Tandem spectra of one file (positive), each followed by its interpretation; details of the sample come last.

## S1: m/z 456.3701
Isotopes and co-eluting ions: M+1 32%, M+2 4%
89.0598	34
140.1186	20
241.1154	22
262.9241	28
271.1543	82	C14H23O5+
300.1297	22
406.9465	22
456.3711	100	C26H50NO5+ precursor
Best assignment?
Likely formula C26H46O5 ([M+NH4]+, ion C26H50NO5+). This scan alone may not settle the call. Estimated probability 0.79. Eluted at 1.9 min. Energy setting: 30.
Chance of each structure for C26H46O5 [M+NH4]+: 2-[2-[2-(2-dodecoxyethoxy)ethoxy]ethoxy]ethoxybenzene, CCCCCCCCCCCCOCCOCCOCCOCCOc1ccccc1, p=0.41; something else, p=0.59

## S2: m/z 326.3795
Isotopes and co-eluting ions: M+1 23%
98.9844	1
183.1016	1
186.2225	2	C12H28N+
326.3793	100	C22H48N+ precursor
What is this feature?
Tentatively Didecyl-dimethylammonium, CCCCCCCCCC[N+](C)(C)CCCCCCCCCC or a related isomer (C22H48N, [M]+). Estimated probability 0.58. Eluted at 1.9 min. Energy setting: 30.
Chance of each structure for C22H48N [M]+: Didecyl-dimethylammonium, CCCCCCCCCC[N+](C)(C)CCCCCCCCCC, p=0.58; something else, p=0.42

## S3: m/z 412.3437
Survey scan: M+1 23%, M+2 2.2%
71.0858	41	C5H11+
85.1019	37	C6H13+
89.0600	100
100.9117	23
121.0654	90	C8H9O+
122.0690	33
133.0865	46
165.0917	52	C10H13O2+
271.1555	48
272.1583	45
358.6783	23
412.3422	50	C24H46NO4+ precursor
Which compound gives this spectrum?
Likely formula C24H42O4 ([M+NH4]+, ion C24H46NO4+). Estimated probability 0.84. Eluted at 1.9 min. Energy setting: 30.
Chance of each structure for C24H42O4 [M+NH4]+: 2-[2-(2-dodecoxyethoxy)ethoxy]ethoxybenzene, CCCCCCCCCCCCOCCOCCOCCOc1ccccc1, p=0.48; 2-[2-[2-(4-dodecylphenoxy)ethoxy]ethoxy]ethanol, CCCCCCCCCCCCc1ccc(OCCOCCOCCO)cc1, p=0.18; something else, p=0.34

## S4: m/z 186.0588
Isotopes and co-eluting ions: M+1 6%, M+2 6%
93.0575	1	C6H7N+•
106.0655	6	C7H8N+ loss of CH4O2S
168.0483	2	C8H10NOS+ loss of H2O
186.0588	100	C8H12NO2S+ precursor
Best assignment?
Tentative composition C8H12NO2S+. The call may need more than this one scan. Estimated probability 0.71. Eluted at 1.9 min. Energy setting: 30.

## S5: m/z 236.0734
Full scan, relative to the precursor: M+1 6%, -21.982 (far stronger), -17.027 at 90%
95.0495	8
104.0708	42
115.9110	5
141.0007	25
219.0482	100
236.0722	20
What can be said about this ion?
By mass alone: 104.0708 C4H10NO2+, 95.0495 C6H7O+. Eluted at 1.9 min. Energy setting: 30.

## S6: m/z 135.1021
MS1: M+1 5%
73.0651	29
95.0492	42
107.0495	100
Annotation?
Ion formula C6H15O3+; adduct and structure open. This scan alone may not settle the call. Much of the strong signal is not assigned to this ion. Eluted at 1.9 min. Energy setting: 30.

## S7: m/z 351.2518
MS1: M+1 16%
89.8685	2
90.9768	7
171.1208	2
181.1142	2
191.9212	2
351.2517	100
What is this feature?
Ion formula C19H36NaO4+; adduct and structure open. Another ion of the same compound would help confirm this. Eluted at 2.0 min. Energy setting: 30.

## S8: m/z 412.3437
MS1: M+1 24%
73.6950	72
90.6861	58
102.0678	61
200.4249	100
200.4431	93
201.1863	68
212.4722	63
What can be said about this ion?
Ion formula C24H46NO4+; adduct and structure open. This scan alone may not settle the call. Much of the strong signal is not assigned to this ion. Eluted at 2.0 min. Energy setting: 30.

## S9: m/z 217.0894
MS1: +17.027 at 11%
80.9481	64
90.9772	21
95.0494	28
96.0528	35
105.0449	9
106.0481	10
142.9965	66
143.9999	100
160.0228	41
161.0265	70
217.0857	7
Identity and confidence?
Losses from the precursor: C4H8 to 161.0265. By mass alone: 95.0494 C6H7O+. Eluted at 2.1 min. Energy setting: 30.

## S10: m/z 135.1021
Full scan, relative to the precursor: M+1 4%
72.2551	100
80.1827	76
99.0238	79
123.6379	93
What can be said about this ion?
Ion formula C6H15O3+; adduct and structure open. This scan alone may not settle the call. Much of the strong signal is not assigned to this ion. Eluted at 2.1 min. Energy setting: 30.

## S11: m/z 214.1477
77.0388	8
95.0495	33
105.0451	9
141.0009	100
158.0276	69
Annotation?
No confident match or formula. The spectrum may be mixed. Eluted at 2.1 min. Energy setting: 30.

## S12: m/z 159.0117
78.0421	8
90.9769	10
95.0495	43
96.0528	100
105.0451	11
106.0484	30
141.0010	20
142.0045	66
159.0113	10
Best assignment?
Ion formula C6H7O3S+; adduct and structure open. Much of the strong signal is not assigned to this ion. The spectrum may be mixed. Eluted at 2.1 min. Energy setting: 30.

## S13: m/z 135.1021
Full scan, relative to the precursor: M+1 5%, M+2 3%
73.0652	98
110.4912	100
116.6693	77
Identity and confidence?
Ion formula C6H15O3+; adduct and structure open. This scan alone may not settle the call. Much of the strong signal is not assigned to this ion. Eluted at 2.2 min. Energy setting: 30.

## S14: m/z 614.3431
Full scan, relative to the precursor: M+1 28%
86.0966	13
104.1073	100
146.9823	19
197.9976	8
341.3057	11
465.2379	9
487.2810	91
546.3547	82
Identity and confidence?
By mass alone: 104.1073 C5H14NO+, 86.0966 C5H12N+. Eluted at 2.2 min. Energy setting: 30.

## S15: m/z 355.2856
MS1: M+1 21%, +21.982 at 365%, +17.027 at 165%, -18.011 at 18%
81.0701	63	C6H9+
83.0858	22	C6H11+
95.0859	71	C7H11+
97.1012	22	C7H13+
109.1016	44	C8H13+
121.1016	32	C9H13+
123.1174	34	C9H15+
133.1017	19	C10H13+
135.1173	20	C10H15+
161.1331	23	C12H17+
163.1487	21	C12H19+
245.2273	87	C18H29+
263.2382	100	C18H31O+ loss of C3H8O3
337.2749	50	C21H37O3+ loss of H2O
Best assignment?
Likely formula C21H38O4 ([M+H]+, ion C21H39O4+). Estimated probability 0.95. Eluted at 2.2 min. Energy setting: 30.

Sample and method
Instrument: Thermo Q Exactive Plus Orbitrap
Sample: method: CSH, positive mode; run type: pooled QC; material: Jejunum
Data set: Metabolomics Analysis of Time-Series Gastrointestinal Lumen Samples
